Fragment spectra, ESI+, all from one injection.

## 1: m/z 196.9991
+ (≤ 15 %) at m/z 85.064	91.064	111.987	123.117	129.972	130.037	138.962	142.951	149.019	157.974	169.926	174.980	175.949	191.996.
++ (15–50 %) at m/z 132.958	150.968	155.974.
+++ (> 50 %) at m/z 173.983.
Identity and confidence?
Likely inorganic or metal-containing ion. (p = 0.80). tR 106 s.

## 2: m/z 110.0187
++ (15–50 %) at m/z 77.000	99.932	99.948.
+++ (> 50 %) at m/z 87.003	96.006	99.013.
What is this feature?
Probably not a sample metabolite as such: magnesium adduct ion, MgC2H7O2Na+. A better scan would help confirm this. (p = 0.80). tR 103 s.

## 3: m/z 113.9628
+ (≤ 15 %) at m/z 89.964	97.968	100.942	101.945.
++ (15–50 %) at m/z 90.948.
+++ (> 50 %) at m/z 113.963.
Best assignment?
Probably not a sample metabolite as such: iron adduct ion, FeC2H4NO+. A better scan would help confirm this. (p = 0.91). tR 116 s.

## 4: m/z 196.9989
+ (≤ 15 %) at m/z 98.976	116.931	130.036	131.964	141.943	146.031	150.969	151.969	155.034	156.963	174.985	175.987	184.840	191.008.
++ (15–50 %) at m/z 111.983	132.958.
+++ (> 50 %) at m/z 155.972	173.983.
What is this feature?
Likely inorganic or metal-containing ion. (p = 0.80). tR 120 s.

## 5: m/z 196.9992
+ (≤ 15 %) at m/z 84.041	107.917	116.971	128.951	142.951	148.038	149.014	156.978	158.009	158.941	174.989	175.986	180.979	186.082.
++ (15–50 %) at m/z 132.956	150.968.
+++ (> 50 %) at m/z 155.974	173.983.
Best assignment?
Likely inorganic or metal-containing ion. (p = 0.80). tR 122 s.

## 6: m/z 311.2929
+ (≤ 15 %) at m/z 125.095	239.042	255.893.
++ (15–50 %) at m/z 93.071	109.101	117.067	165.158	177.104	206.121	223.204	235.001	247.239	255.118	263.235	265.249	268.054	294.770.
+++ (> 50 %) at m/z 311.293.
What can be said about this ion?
Tentative composition C20H39O2+. A better scan would help confirm this. Some main peaks are unassigned, so the spectrum may be mixed. tR 118 s.

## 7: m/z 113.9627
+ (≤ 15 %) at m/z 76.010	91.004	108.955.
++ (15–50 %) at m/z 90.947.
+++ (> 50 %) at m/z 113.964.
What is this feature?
Probably not a sample metabolite as such: iron adduct ion, FeC2H4NO+. A better scan would help confirm this. (p = 0.93). tR 114 s.

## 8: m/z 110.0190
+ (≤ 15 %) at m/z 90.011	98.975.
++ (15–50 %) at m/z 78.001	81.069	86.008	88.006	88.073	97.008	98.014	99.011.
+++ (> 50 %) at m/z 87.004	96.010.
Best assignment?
Probably not a sample metabolite as such: magnesium adduct ion, MgC2H7O2Na+. (p = 0.81). tR 107 s.

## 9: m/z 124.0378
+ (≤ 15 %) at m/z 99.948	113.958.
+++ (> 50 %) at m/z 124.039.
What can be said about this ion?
Tentative composition C6H6NO2+. A better scan would help confirm this. tR 123 s.

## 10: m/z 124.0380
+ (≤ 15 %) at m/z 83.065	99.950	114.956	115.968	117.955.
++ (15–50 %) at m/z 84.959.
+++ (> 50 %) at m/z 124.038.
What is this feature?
Tentative composition C6H6NO2+. A better scan would help confirm this. tR 120 s.

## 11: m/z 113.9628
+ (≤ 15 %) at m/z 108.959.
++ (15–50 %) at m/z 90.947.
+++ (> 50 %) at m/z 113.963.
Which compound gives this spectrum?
Probably not a sample metabolite as such: iron adduct ion, FeC2H4NO+. A better scan would help confirm this. (p = 0.93). tR 117 s.

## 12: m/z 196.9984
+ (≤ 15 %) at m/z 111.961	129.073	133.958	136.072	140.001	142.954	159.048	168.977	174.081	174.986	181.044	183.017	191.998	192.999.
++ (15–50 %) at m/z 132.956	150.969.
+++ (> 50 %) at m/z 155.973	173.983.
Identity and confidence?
Likely inorganic or metal-containing ion. (p = 0.80). tR 124 s.

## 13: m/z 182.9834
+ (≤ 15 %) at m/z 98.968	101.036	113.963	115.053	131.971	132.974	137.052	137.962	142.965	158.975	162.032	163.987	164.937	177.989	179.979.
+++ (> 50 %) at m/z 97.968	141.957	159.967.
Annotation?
Likely inorganic or metal-containing ion. (p = 0.80). tR 123 s.

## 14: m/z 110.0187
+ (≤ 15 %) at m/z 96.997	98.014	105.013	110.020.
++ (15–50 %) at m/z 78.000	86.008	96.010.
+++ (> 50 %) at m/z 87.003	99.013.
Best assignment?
Probably not a sample metabolite as such: magnesium adduct ion, MgC2H7O2Na+. (p = 0.81). tR 118 s.

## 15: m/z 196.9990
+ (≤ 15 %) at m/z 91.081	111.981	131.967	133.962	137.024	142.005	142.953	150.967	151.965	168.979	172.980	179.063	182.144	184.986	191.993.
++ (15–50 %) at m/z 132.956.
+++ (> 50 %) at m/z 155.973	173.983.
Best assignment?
Likely inorganic or metal-containing ion. (p = 0.80). tR 123 s.

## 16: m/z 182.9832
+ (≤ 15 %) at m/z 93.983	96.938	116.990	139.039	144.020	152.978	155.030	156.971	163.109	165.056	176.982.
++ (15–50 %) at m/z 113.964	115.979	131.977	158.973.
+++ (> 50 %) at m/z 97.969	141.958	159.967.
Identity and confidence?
Likely inorganic or metal-containing ion. A better scan would help confirm this. (p = 0.78). tR 124 s.

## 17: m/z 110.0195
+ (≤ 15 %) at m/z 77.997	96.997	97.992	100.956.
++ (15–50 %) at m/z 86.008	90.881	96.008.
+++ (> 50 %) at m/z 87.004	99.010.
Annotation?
Probably not a sample metabolite as such: magnesium adduct ion, MgC2H7O2Na+. (p = 0.81). tR 109 s.

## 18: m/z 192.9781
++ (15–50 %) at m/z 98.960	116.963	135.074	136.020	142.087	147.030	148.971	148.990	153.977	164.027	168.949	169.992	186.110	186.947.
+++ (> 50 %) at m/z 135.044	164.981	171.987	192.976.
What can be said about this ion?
Mass differences fit CO2 to 148.990. No confident formula. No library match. tR 119 s.

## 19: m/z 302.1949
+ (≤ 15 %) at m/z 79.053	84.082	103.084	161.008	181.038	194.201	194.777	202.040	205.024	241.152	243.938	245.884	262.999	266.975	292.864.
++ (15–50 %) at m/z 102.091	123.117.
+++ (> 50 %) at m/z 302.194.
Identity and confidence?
Formula candidates: C15H28NO5+ (score 0.14, explains 33%). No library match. tR 111 s.

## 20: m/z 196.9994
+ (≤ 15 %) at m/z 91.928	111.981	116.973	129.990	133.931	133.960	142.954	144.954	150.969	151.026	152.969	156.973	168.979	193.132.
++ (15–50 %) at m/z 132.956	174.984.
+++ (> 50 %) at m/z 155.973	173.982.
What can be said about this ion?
Likely inorganic or metal-containing ion. (p = 0.80). tR 107 s.

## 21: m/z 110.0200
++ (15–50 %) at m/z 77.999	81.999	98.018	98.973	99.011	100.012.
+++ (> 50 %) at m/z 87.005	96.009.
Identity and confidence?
Probably not a sample metabolite as such: magnesium adduct ion, MgC2H7O2Na+. (p = 0.81). tR 104 s.

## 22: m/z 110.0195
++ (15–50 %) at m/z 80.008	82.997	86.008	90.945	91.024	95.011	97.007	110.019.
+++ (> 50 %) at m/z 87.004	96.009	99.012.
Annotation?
Probably not a sample metabolite as such: magnesium adduct ion, MgC2H7O2Na+. (p = 0.81). tR 113 s.

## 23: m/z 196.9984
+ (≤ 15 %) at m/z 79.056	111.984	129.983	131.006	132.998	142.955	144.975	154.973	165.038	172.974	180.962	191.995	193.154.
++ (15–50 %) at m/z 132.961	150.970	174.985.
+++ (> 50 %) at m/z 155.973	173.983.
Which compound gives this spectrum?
Likely inorganic or metal-containing ion. (p = 0.80). tR 126 s.

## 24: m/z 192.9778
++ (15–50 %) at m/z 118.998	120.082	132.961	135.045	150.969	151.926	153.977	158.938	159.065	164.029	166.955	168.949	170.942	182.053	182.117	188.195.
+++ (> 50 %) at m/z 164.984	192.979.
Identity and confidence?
Mass differences fit CO to 164.984. No confident formula. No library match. tR 125 s.

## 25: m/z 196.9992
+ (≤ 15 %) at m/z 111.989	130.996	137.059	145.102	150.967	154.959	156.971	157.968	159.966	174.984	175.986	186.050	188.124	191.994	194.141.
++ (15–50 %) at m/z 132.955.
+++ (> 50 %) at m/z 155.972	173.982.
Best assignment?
Likely inorganic or metal-containing ion. (p = 0.80). tR 108 s.

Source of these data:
Acquired on: maXis
Method: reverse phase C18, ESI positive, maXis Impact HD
Run type: blank
Project: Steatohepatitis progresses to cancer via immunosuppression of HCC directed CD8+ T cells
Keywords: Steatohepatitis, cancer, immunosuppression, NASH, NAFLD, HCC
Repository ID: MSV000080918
